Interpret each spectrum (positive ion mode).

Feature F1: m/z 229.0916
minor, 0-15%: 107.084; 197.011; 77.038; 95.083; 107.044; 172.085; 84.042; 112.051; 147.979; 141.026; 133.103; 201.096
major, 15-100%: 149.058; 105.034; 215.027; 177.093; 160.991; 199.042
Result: No formula scored well. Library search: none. Observed at 1.5 min.

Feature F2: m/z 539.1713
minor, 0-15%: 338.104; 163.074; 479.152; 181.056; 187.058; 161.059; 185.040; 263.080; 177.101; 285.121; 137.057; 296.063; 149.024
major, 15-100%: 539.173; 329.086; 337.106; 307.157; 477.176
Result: Neutral losses: C2H4O2 to 479.152. No formula scored well. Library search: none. Observed at 3.8 min.

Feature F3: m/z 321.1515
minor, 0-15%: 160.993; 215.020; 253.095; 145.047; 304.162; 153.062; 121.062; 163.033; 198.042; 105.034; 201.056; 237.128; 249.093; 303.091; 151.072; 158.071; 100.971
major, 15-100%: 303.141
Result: Neutral losses: H2O to 303.141. No formula scored well. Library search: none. Observed at 2.8 min.

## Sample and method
Source: Homo sapiens
MS platform: maXis
Study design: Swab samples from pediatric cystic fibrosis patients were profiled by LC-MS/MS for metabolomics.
Method: maXis LC-MS/MS
Clinical group: pediatric cystic fibrosis
Dataset: Pediatric CF samples
